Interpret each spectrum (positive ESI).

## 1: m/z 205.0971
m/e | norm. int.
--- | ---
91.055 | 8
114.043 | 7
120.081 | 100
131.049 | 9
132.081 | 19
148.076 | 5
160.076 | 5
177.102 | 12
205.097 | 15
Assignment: [M+H]+ of C11H12N2O2; a weak lead is O=C1CNC(=O)C(Cc2ccccc2)N1 or something close to it. Likely class: Carboxylic acids and derivatives. RT 1.6 min.
Ranked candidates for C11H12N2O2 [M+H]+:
  O=C1CNC(=O)C(Cc2ccccc2)N1 (58%)
  other (42%)
Peaks:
  m/z 205.097 precursor
  m/z 177.102 C10H13N2O+
  m/z 160.076 C10H10NO+
  m/z 148.076 C9H10NO+
  m/z 132.081 C9H10N+
  m/z 131.049 C9H7O+
  m/z 120.081 C8H10N+
  m/z 91.055 C7H7+

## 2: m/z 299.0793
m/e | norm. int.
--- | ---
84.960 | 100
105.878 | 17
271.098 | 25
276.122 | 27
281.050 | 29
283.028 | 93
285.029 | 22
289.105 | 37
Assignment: The ion is C14H16KN2O3+. This ion alone may not settle the call. RT 1.6 min.

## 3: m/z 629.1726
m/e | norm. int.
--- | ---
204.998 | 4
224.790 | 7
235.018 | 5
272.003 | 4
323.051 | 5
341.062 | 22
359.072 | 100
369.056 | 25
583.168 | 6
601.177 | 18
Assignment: Ranked ion formulas (unconfirmed): C28H29N4O13+ 0.10. RT 1.6 min.

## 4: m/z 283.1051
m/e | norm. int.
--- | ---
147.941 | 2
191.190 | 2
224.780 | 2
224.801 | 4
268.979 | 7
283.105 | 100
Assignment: The ion is C14H16N2NaO3+. This ion alone may not settle the call. RT 1.7 min.

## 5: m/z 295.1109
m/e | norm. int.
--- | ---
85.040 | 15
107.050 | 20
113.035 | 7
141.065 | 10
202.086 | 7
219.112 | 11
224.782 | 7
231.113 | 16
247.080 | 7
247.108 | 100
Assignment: Likely CSCCC1NC(=O)C(Cc2ccc(O)cc2)NC1=O or a close isomer (C14H18N2O3S, [M+H]+). RT 1.7 min.
Ranked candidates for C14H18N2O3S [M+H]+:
  CSCCC1NC(=O)C(Cc2ccc(O)cc2)NC1=O (76%)
  other (24%)
Peaks:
  m/z 247.108 C13H15N2O3+
  m/z 231.113 C13H15N2O2+
  m/z 202.086 C12H12NO2+
  m/z 141.065 C6H9N2O2+
  m/z 113.035 C4H5N2O2+
  m/z 107.050 C7H7O+
  m/z 85.040 C3H5N2O+

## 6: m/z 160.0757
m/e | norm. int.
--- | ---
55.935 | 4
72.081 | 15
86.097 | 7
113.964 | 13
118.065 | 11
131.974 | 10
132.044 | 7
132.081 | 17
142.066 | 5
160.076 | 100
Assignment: The ion is C10H10NO+. RT 1.8 min.

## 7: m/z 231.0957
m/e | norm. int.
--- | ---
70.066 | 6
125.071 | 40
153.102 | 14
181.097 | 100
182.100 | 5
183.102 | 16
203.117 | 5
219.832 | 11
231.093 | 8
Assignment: Low-mass fragments fit 153.102 C8H13N2O+, 125.071 C6H9N2O+, 70.066 C4H8N+. RT 1.8 min.

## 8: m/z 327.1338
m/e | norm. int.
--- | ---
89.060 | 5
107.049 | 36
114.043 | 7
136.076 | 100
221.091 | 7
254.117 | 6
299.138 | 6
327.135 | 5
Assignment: Likely O=C1NC(Cc2ccc(O)cc2)C(=O)NC1Cc1ccc(O)cc1 or a close isomer (C18H18N2O4, [M+H]+). Likely class: Carboxylic acids and derivatives. RT 1.8 min.
Ranked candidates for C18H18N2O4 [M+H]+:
  O=C1NC(Cc2ccc(O)cc2)C(=O)NC1Cc1ccc(O)cc1 (78%)
  other (22%)
Peaks:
  m/z 327.135 precursor
  m/z 254.117 C16H16NO2+
  m/z 136.076 C8H10NO+
  m/z 107.049 C7H7O+

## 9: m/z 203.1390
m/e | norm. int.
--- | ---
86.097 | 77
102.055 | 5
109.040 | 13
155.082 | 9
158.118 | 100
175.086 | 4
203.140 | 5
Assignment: C9H19N2O3+; most likely C9H18N2O3 as [M+H]+. No structure assigned. Likely class: Carboxylic acids and derivatives. RT 1.8 min.
Peaks:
  m/z 203.140 precursor
  m/z 158.118 C8H16NO2+
  m/z 155.082 C7H11N2O2+
  m/z 109.040 C5H5N2O+
  m/z 102.055 C4H8NO2+
  m/z 86.097 C5H12N+

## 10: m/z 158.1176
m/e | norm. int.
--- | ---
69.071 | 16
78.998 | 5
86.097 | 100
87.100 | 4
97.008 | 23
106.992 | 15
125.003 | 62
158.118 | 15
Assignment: C8H16NO2+; most likely C8H15NO2 as [M+H]+. No structure assigned. RT 1.8 min.
Peaks:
  m/z 158.118 precursor
  m/z 86.097 C5H12N+
  m/z 69.071 C5H9+

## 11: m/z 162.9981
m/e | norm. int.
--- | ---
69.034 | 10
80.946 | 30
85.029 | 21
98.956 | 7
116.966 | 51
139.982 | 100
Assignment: Likely inorganic or metal-containing ion. A better scan would help confirm this. RT 1.8 min.

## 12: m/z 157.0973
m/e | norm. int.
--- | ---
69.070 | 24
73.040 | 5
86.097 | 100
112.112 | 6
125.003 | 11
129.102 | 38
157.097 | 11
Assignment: C7H13N2O2+; most likely C7H12N2O2 as [M+H]+. No structure assigned. RT 1.9 min.
Ranked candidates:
  5-isobutylhydantoin, CC(C)CC1NC(=O)NC1=O as [M+H]+ (14%)
  5-butan-2-ylimidazolidine-2,4-dione, CCC(C)C1NC(=O)NC1=O as [M+H]+ (5%)
  CC(C)CC(NC(N)=O)C(=O)O as [M+H-H2O]+ (4%)
  other (77%)
Peaks:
  m/z 157.097 precursor
  m/z 129.102 C6H13N2O+
  m/z 86.097 C5H12N+
  m/z 73.040 C2H5N2O+
  m/z 69.070 C5H9+

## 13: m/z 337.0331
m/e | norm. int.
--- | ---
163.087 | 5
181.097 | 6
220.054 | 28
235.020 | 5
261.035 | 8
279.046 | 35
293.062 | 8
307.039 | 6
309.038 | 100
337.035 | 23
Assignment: Losses from the precursor: CO to 309.038. Ranked ion formulas (unconfirmed): C10H13N2O9S+ 0.10. RT 1.9 min.

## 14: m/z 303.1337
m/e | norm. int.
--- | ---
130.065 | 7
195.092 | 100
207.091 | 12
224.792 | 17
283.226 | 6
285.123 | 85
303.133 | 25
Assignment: Tentatively Aspergillspin B, OCC(O)C(O)CC(O)c1nccc2c1[nH]c1ccccc12 (C16H18N2O4, [M+H]+). RT 1.9 min.
Ranked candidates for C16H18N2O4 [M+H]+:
  Aspergillspin B, OCC(O)C(O)CC(O)c1nccc2c1[nH]c1ccccc12 (53%)
  other (47%)
Peaks:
  m/z 303.133 precursor
  m/z 285.123 C16H17N2O3+
  m/z 207.091 C14H11N2+
  m/z 195.092 C13H11N2+
  m/z 130.065 C9H8N+

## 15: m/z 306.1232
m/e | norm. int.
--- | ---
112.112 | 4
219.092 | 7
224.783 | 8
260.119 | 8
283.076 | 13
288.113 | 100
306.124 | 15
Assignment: C18H16N3O2+; most likely C18H15N3O2 as [M+H]+. No structure assigned. RT 1.9 min.
Peaks:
  m/z 306.124 precursor
  m/z 288.113 C18H14N3O+
  m/z 260.119 C17H14N3+
  m/z 219.092 C15H11N2+

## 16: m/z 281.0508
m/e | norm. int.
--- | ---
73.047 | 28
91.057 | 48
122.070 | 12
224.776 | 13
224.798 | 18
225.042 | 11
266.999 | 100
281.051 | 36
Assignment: Likely siloxane background ion. RT 1.9 min.

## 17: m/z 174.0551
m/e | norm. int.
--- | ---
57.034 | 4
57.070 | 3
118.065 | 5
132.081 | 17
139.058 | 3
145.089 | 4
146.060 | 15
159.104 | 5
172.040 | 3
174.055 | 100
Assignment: Best ion formula, uncertain: C10H8NO2+. RT 1.9 min.

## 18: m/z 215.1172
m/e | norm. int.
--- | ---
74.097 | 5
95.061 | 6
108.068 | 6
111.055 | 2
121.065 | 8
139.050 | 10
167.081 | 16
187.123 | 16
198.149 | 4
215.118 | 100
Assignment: Best ion formula, uncertain: C13H15N2O+. RT 1.9 min.
Peaks:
  m/z 215.118 precursor
  m/z 187.123 C12H15N2+
  m/z 121.065 C8H9O+
  m/z 111.055 C5H7N2O+
  m/z 108.068 C6H8N2+•
  m/z 95.061 C5H7N2+

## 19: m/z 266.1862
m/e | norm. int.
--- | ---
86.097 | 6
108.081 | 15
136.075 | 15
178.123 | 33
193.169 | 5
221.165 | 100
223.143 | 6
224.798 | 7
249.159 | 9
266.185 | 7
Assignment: Best ion formula, uncertain: C14H24N3O2+. RT 2.0 min.
Peaks:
  m/z 266.185 precursor
  m/z 221.165 C13H21N2O+
  m/z 193.169 C12H21N2+
  m/z 178.123 C11H16NO+
  m/z 136.075 C8H10NO+
  m/z 108.081 C7H10N+
  m/z 86.097 C5H12N+

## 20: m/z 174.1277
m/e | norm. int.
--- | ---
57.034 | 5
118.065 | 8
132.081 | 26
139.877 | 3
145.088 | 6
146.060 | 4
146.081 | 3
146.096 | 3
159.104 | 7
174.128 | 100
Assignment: Likely 2,2,4-Trimethyl-1,2-dihydroquinoline, CC1=CC(C)(C)Nc2ccccc21 (C12H15N, [M+H]+). RT 2.0 min.
Ranked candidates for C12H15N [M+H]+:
  2,2,4-Trimethyl-1,2-dihydroquinoline, CC1=CC(C)(C)Nc2ccccc21 (75%)
  other (25%)
Peaks:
  m/z 174.128 precursor
  m/z 159.104 C11H13N+•
  m/z 146.096 C10H12N+
  m/z 145.088 C10H11N+•
  m/z 132.081 C9H10N+
  m/z 118.065 C8H8N+

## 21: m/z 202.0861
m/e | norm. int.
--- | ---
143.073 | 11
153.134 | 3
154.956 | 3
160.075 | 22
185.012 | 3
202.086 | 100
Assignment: C12H12NO2+; most likely C12H11NO2 as [M+H]+. No structure assigned. RT 2.0 min.
Ranked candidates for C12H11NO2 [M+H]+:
  CC(=O)Nc1cccc2ccc(O)cc12 (23%)
  quinolin-2-ylmethyl acetate, CC(=O)OCc1ccc2ccccc2n1 (4%)
  (2-methylquinolin-4-yl) acetate, CC(=O)Oc1cc(C)nc2ccccc12 (4%)
  other (69%)
Peaks:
  m/z 202.086 precursor
  m/z 160.075 C10H10NO+
  m/z 143.073 C10H9N+•

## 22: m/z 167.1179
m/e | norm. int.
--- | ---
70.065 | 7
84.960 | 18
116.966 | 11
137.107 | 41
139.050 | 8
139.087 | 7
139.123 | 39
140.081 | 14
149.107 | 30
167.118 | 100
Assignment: C9H15N2O+; most likely C9H14N2O as [M+H]+. No structure assigned. RT 2.0 min.
Peaks:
  m/z 167.118 precursor
  m/z 149.107 C9H13N2+
  m/z 139.123 C8H15N2+
  m/z 139.087 C7H11N2O+
  m/z 137.107 C8H13N2+
  m/z 70.065 C4H8N+

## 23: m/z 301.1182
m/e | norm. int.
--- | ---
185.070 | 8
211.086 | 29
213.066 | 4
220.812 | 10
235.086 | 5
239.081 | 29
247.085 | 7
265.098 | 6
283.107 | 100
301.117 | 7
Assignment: Tentatively 3,4,5-trihydroxy-1-(9H-pyrido[3,4-b]indol-1-yl)pentan-1-one, O=C(CC(O)C(O)CO)c1nccc2c1[nH]c1ccccc12 (C16H16N2O4, [M+H]+). RT 2.0 min.
Ranked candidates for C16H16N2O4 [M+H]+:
  3,4,5-trihydroxy-1-(9H-pyrido[3,4-b]indol-1-yl)pentan-1-one, O=C(CC(O)C(O)CO)c1nccc2c1[nH]c1ccccc12 (64%)
  3,4,5-trihydroxy-2-(9H-pyrido[3,4-b]indol-1-yl)pentanal, O=CC(c1nccc2c1[nH]c1ccccc12)C(O)C(O)CO (3%)
  other (33%)
Peaks:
  m/z 301.117 precursor
  m/z 283.107 C16H15N2O3+
  m/z 265.098 C16H13N2O2+
  m/z 239.081 C14H11N2O2+
  m/z 235.086 C15H11N2O+
  m/z 213.066 C12H9N2O2+
  m/z 211.086 C13H11N2O+
  m/z 185.070 C11H9N2O+

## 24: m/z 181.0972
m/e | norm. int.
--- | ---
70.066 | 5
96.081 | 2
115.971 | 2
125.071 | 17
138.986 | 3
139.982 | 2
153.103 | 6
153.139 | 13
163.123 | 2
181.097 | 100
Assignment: Best ion formula, uncertain: C9H13N2O2+. May be an in-source fragment. RT 2.1 min.
Peaks:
  m/z 181.097 precursor
  m/z 153.103 C8H13N2O+
  m/z 125.071 C6H9N2O+
  m/z 96.081 C6H10N+
  m/z 70.066 C4H8N+

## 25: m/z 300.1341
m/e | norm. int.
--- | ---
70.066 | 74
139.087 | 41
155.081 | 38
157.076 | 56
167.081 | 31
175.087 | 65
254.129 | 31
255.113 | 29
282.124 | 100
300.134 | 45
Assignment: [M+H]+ of C16H17N3O3; a weak lead is O=C1C2CC3(O)c4ccccc4NC3N2C(=O)C2CCCN12 or something close to it. Likely class: Indoles and derivatives. RT 2.1 min.
Ranked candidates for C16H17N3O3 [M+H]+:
  O=C1C2CC3(O)c4ccccc4NC3N2C(=O)C2CCCN12 (52%)
  other (48%)
Peaks:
  m/z 300.134 precursor
  m/z 282.124 C16H16N3O2+
  m/z 255.113 C15H15N2O2+
  m/z 254.129 C15H16N3O+
  m/z 175.087 C10H11N2O+
  m/z 167.081 C8H11N2O2+
  m/z 157.076 C10H9N2+
  m/z 155.081 C7H11N2O2+
  m/z 139.087 C7H11N2O+
  m/z 70.066 C4H8N+

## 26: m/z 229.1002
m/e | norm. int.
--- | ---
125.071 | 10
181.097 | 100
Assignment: [M+H]+ of C10H16N2O2S; a weak lead is cyclo(methionylpropyl), CSCCC1NC(=O)C2CCCN2C1=O or something close to it. RT 2.1 min.
Ranked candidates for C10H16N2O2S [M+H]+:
  cyclo(methionylpropyl), CSCCC1NC(=O)C2CCCN2C1=O (59%)
  other (41%)
Peaks:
  m/z 181.097 C9H13N2O2+
  m/z 125.071 C6H9N2O+

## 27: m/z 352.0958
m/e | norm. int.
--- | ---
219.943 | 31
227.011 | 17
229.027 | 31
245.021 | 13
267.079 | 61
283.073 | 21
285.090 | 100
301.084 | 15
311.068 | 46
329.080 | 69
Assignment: Reads as iron adduct ion (FeC14H22N3O4+). A better scan would help confirm this. RT 2.2 min.

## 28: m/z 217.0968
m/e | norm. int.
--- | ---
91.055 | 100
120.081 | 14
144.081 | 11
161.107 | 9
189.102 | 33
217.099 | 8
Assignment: Tentatively Cyclo-(dehydroAla-Phe), C=C1NC(=O)C(Cc2ccccc2)NC1=O (C12H12N2O2, [M+H]+). RT 2.2 min.
Ranked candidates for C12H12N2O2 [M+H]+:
  Cyclo-(dehydroAla-Phe), C=C1NC(=O)C(Cc2ccccc2)NC1=O (62%)
  other (38%)
Peaks:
  m/z 217.099 precursor
  m/z 189.102 C11H13N2O+
  m/z 161.107 C10H13N2+
  m/z 144.081 C10H10N+
  m/z 120.081 C8H10N+
  m/z 91.055 C7H7+

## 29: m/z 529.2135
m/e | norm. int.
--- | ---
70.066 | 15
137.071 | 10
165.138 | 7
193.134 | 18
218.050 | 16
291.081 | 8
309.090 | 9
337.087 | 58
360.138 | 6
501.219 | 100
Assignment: Losses from the precursor: CO to 501.219. Low-mass fragments fit 165.138 C10H17N2+, 137.071 C7H9N2O+. RT 2.2 min.

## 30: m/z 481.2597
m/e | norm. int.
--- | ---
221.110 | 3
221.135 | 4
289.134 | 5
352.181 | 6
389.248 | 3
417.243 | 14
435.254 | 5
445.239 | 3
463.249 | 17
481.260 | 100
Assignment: Losses from the precursor: H2O to 463.249, 2 H2O to 445.239, CH2O2 to 435.254. RT 2.2 min.

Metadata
Organism or sample type: Bacillus subtilis
MS platform: Q Exactive HF
Preparation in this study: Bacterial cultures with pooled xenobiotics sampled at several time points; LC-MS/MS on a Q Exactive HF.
This injection: method: Q Exactive HF; time: time point 6
Study: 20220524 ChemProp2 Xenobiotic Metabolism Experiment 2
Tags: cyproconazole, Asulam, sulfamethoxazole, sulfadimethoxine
